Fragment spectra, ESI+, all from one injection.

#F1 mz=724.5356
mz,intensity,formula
583.505,7,C39H67O3+
519.335,5,
518.321,6,C26H49NO7P+
439.192,5,
438.290,5,
438.195,5,
437.192,22,
418.229,5,C20H37NO6P+
365.264,6,C22H37O4+
364.261,13,
363.278,5,
362.274,15,
361.272,100,C23H37O3+
337.271,5,C21H37O3+
330.279,7,C22H36NO+
287.243,6,
279.264,18,C19H35O+
269.227,12,C20H29+
226.948,5,
204.180,4,
203.178,12,C15H23+
191.178,7,C14H23+
189.161,8,
184.071,15,C5H15NO4P+
169.084,5,C9H13O3+
164.007,14,
161.130,7,
151.149,5,C11H19+
149.132,5,C11H17+
134.113,5,
133.101,9,C10H13+
131.086,6,C10H11+
129.051,4,
111.116,6,C8H15+
97.031,4,
95.087,7,C7H11+
-> Best ion formula, uncertain: C41H75NO7P+. This scan alone may not settle the call. (p = 0.73). RT 31.5 min.

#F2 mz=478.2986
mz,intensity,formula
475.323,6,
437.186,9,
433.234,7,C25H37O4S+
411.184,8,
339.284,17,C21H39O3+
338.278,19,
337.273,100,C21H37O3+
308.289,7,
306.283,17,
271.123,7,
263.231,10,
223.061,7,
209.039,10,
193.157,8,C13H21O+
184.070,28,
183.058,8,
176.150,7,
173.026,7,C7H9O3S+
168.142,7,
163.148,13,C12H19+
158.968,7,
156.075,7,
152.121,6,
151.147,11,C11H19+
150.134,7,
147.115,11,C11H15+
143.015,7,C6H7O2S+
142.020,7,
133.103,14,C7H17S+
125.128,7,
123.118,6,C9H15+
121.103,8,
112.121,15,
109.102,15,C8H13+
104.104,8,
95.085,11,C7H11+
-> Best ion formula, uncertain: C27H44NO4S+. This spectrum alone may not be enough to confirm it. (p = 0.58). RT 29.9 min.

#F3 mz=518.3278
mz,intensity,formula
461.242,5,
460.249,12,
460.124,5,
459.245,38,C21H41NaO7P+
458.977,4,
458.488,5,
431.255,4,
407.099,5,
378.230,4,
368.397,5,
324.267,5,
314.276,19,
313.273,74,C19H37O3+
299.136,4,C13H25NaO4P+
292.102,5,
271.097,5,
263.158,4,
257.254,7,
239.248,6,
228.991,4,
214.224,5,
185.075,14,
184.074,53,
181.780,5,
179.983,5,
176.995,4,
166.065,6,C12H8N+
164.992,10,
147.984,5,
146.980,100,C2H5NaO4P+
125.131,4,
125.002,4,
110.105,6,
105.108,5,
104.106,17,C5H14NO+
101.057,5,C5H9O2+
-> Tentatively the lipid LPC 16:0 (C24H50NO7P, [M+Na]+). (p = 0.67). RT 31.6 min.

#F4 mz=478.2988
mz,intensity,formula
350.091,5,
339.357,6,
339.286,19,C21H39O3+
338.274,19,
337.346,6,
337.273,100,C21H37O3+
319.139,6,
312.267,6,C22H34N+
306.282,15,
263.243,10,
245.232,7,
226.250,6,C15H32N+
223.064,5,
217.062,5,C16H9O+
203.074,8,C9H15O3S+
203.006,5,
193.957,5,
193.159,5,C13H21O+
184.072,13,
179.184,6,
175.143,12,
171.099,5,C9H15O3+
167.151,6,
151.161,7,
151.121,8,
147.111,6,
139.114,7,
133.105,7,C7H17S+
129.983,6,
125.131,6,C9H17+
123.118,6,C9H15+
121.101,11,C9H13+
119.084,13,C9H11+
109.103,13,
98.986,11,
95.086,10,C7H11+
-> Best ion formula, uncertain: C27H44NO4S+. This spectrum alone may not be enough to confirm it. (p = 0.52). RT 29.6 min.

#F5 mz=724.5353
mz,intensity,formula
583.514,7,
484.272,9,
437.194,11,
365.268,11,C22H37O4+
364.258,30,
363.279,6,
362.276,40,
361.272,100,C23H37O3+
339.286,11,C21H39O3+
337.270,6,C21H37O3+
330.280,9,C22H36NO+
311.103,6,
307.195,6,
280.275,9,
279.265,31,C19H35O+
269.227,16,C20H29+
245.233,7,
203.178,18,C15H23+
197.111,10,
184.072,14,C5H15NO4P+
181.153,6,
177.119,6,
175.147,9,C13H19+
172.115,6,
171.100,6,C9H15O3+
165.012,8,
164.005,9,
159.111,12,
133.102,10,C10H13+
131.091,7,
130.082,7,
120.964,13,
115.131,6,
109.100,6,C8H13+
106.077,6,
105.069,6,C8H9+
-> Best ion formula, uncertain: C41H75NO7P+. This scan alone may not settle the call. (p = 0.64). RT 31.3 min.

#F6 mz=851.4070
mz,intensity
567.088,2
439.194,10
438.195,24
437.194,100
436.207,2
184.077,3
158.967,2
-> Best ion formula, uncertain: C48H60NaO12+. (p = 0.79). RT 30.6 min.
Candidates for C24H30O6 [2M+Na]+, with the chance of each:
Eplerenone, COC(=O)C1CC2=CC(=O)CCC2(C)C23OC2CC2(C)C(CCC24CCC(=O)O4)C13 30%
none of these 70%

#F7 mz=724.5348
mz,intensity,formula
724.530,7,C41H75NO7P+ precursor
681.676,6,
583.508,8,C39H67O3+
518.328,14,C26H49NO7P+
437.193,18,
365.267,14,C22H37O4+
364.261,28,
362.276,41,
361.273,100,C23H37O3+
339.286,12,C21H39O3+
337.282,13,C18H42O3P+
330.276,8,C22H36NO+
308.192,6,
307.181,7,
279.266,15,C19H35O+
268.025,6,
261.255,9,C19H33+
225.153,7,
203.179,13,C15H23+
202.168,9,
187.151,6,
184.073,9,
164.010,12,C4H7NO4P+
147.119,6,
136.119,11,
135.111,8,
131.087,6,C10H11+
131.055,6,
127.115,7,
121.101,11,C9H13+
119.085,12,C9H11+
108.089,6,
107.085,16,C8H11+
106.052,6,
97.104,6,
59.903,6,
-> Best ion formula, uncertain: C41H75NO7P+. Class: Glycerophospholipids. (p = 0.75). RT 31.4 min.

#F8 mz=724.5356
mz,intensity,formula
583.507,18,C39H67O3+
518.310,11,
438.201,8,
437.194,27,
435.987,8,
390.281,10,
365.263,18,
364.258,36,
362.276,29,
361.273,100,C23H37O3+
339.285,11,C21H39O3+
280.268,12,
279.267,27,C19H35O+
269.226,12,C20H29+
245.236,8,
226.946,14,
215.186,8,
203.177,19,C15H23+
189.161,9,
184.071,25,C5H15NO4P+
179.040,8,
167.112,8,
164.007,14,
146.004,8,
143.085,15,C11H11+
135.087,8,
131.089,9,
121.102,8,C9H13+
119.086,14,C9H11+
117.068,8,C9H9+
111.115,8,C8H15+
109.100,8,C8H13+
107.086,14,C8H11+
97.057,8,
95.090,8,
93.067,9,
-> Best ion formula, uncertain: C41H75NO7P+. This scan alone may not settle the call. (p = 0.77). RT 31.1 min.

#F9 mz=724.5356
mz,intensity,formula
681.483,7,C39H70O7P+
518.321,8,C26H49NO7P+
484.290,7,
438.201,7,
437.189,16,
390.282,7,
366.261,8,
365.269,13,C22H37O4+
364.256,31,C18H39NO4P+
363.278,8,
362.275,24,
361.272,100,C23H37O3+
339.289,8,C21H39O3+
315.184,6,
304.272,6,
280.265,8,C18H34NO+
279.271,24,
229.155,7,
203.176,12,C15H23+
201.161,10,C15H21+
184.075,13,C12H10NO+
165.012,6,
164.008,16,
161.129,9,
155.113,6,
147.083,8,
145.100,11,C11H13+
137.134,7,C10H17+
135.117,9,C10H15+
135.084,6,
129.052,13,
121.102,6,C9H13+
120.967,14,C2H2O4P+
119.086,10,C9H11+
107.086,11,C8H11+
95.089,6,
-> Best ion formula, uncertain: C41H75NO7P+. This scan alone may not settle the call. (p = 0.73). RT 31.5 min.

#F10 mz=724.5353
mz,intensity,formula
585.507,15,
583.505,11,C39H67O3+
518.331,25,
484.285,12,C25H43NO6P+
438.197,24,
437.195,46,
420.295,15,
364.260,31,
363.275,27,
362.276,51,
361.274,100,C23H37O3+
339.292,12,
330.277,10,C22H36NO+
309.205,9,C18H29O4+
287.239,10,C20H31O+
280.267,12,
279.262,33,
270.236,11,
269.224,12,C20H29+
265.252,9,C18H33O+
203.176,19,C15H23+
186.083,10,
184.076,20,C12H10NO+
179.176,10,
175.146,22,C13H19+
164.007,40,
149.133,10,C11H17+
135.118,19,C10H15+
129.053,14,C6H9O3+
121.101,34,C9H13+
120.962,9,
119.084,18,C9H11+
117.068,14,C9H9+
110.103,9,
109.103,10,
95.085,9,C7H11+
-> Best ion formula, uncertain: C41H75NO7P+. This scan alone may not settle the call. (p = 0.73). RT 31.5 min.

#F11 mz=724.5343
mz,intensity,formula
587.542,8,C39H71O3+
583.505,12,C39H67O3+
519.323,8,
438.193,10,
437.196,44,
401.024,8,
365.261,11,
364.260,42,
363.278,8,
362.275,48,
361.273,100,C23H37O3+
311.250,10,
279.270,18,C19H35O+
269.224,15,C20H29+
266.284,13,C18H36N+
261.223,7,C18H29O+
257.210,10,C15H29O3+
226.953,8,
212.152,8,
204.183,9,
203.181,9,C15H23+
186.132,16,
184.073,18,C5H15NO4P+
177.127,8,C12H17O+
175.143,7,
164.005,21,
158.967,8,CH4O7P+
157.100,8,C12H13+
135.119,13,
135.082,7,C9H11O+
121.102,11,C9H13+
119.088,10,
109.101,18,C8H13+
108.859,9,
107.087,10,C8H11+
106.073,7,
-> Best ion formula, uncertain: C41H75NO7P+. Class: Glycerophospholipids. (p = 0.75). RT 31.5 min.

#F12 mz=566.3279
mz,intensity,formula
534.261,4,
509.257,10,
508.253,25,
507.247,100,C25H41NaO7P+
503.357,4,
483.236,4,
481.242,5,
463.222,4,
461.193,4,
421.072,4,
383.249,14,
363.288,4,
361.274,10,
324.256,5,
300.079,6,
298.312,4,C19H40NO+
267.114,5,
252.269,5,C17H34N+
226.951,8,
185.073,5,
184.071,22,
183.112,4,
176.999,3,
164.992,4,
163.015,5,
159.961,4,
158.968,5,
146.980,24,C2H5NaO4P+
135.119,5,
121.099,5,
107.086,4,
104.107,73,C5H14NO+
-> Likely the lipid LPC 20:4 (C28H50NO7P, [M+Na]+). This scan alone may not settle the call. (p = 0.77). RT 30.9 min.

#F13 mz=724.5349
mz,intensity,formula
583.510,13,C39H67O3+
453.175,5,
438.202,12,
437.195,14,
365.302,5,C23H41O3+
365.264,8,
364.261,17,
363.282,12,
362.274,25,
361.273,100,C23H37O3+
339.291,6,
280.276,5,
279.268,23,C19H35O+
270.230,5,
245.239,5,
203.182,11,
187.144,6,
184.072,7,C5H15NO4P+
175.147,5,C13H19+
175.114,7,
171.115,10,C13H15+
165.171,6,
164.007,15,
163.104,5,
159.115,5,C12H15+
157.098,8,
149.130,7,C11H17+
135.113,5,
129.052,9,
123.080,5,C8H11O+
120.967,5,C2H2O4P+
109.099,10,C8H13+
107.085,8,C8H11+
105.068,8,C8H9+
95.084,6,C7H11+
74.960,5,
-> Best ion formula, uncertain: C41H75NO7P+. (p = 0.58). RT 31.1 min.

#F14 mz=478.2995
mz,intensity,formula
476.330,15,
340.291,13,
339.287,28,C21H39O3+
338.275,22,
337.274,100,C21H37O3+
320.270,9,
313.281,11,
306.277,47,C20H36NO+
275.260,8,
263.241,16,
263.020,9,
240.110,11,
234.877,9,
216.064,9,C12H10NO3+
184.075,11,C12H10NO+
179.104,9,C11H15O2+
177.164,8,C13H21+
163.998,11,
163.147,9,C12H19+
161.127,17,
159.049,9,
155.115,9,
136.005,9,C3H6NO3S+
128.951,9,
124.013,9,
121.101,13,C9H13+
120.967,9,
119.085,9,C9H11+
111.114,9,
109.101,20,C8H13+
107.087,10,
105.076,11,
104.107,18,C5H14NO+
96.088,8,
95.083,9,
62.900,8,
-> Best ion formula, uncertain: C27H44NO4S+. This spectrum alone may not be enough to confirm it. (p = 0.62). RT 30.9 min.

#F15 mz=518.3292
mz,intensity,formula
459.246,47,C21H41NaO7P+
443.246,5,
338.281,4,
336.255,6,
315.288,6,C19H39O3+
314.276,7,
313.272,67,C19H37O3+
275.259,6,C16H35O3+
258.110,4,
252.847,5,
249.038,5,
248.992,7,
241.035,6,
239.230,5,
231.991,4,
208.011,5,
207.014,4,
206.051,6,
196.970,5,
191.005,4,
185.073,7,
184.073,72,
164.994,8,
160.968,5,
158.964,7,
148.989,4,
146.982,100,C2H5NaO4P+
144.880,4,
139.976,5,CH3NO5P+
137.072,4,
125.001,9,
124.973,5,
119.085,8,C9H11+
110.103,4,
104.107,35,C5H14NO+
89.036,4,
-> Tentatively the lipid LPC 16:0 (C24H50NO7P, [M+Na]+). (p = 0.67). RT 31.5 min.

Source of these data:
Organism or sample type: Homo sapiens
Mass spectrometer: maXis
Study design: Sputum samples from people with cystic fibrosis are compared with samples from non-CF (healthy) individuals by LC-MS/MS on a maXis instrument. The design supports a comparison of disease groups.
Material: sputum
Method: maXis instrument, HPLC
Clinical group: cystic fibrosis
Study: CF sputum HPLC CF v non-CF maxis
Accession: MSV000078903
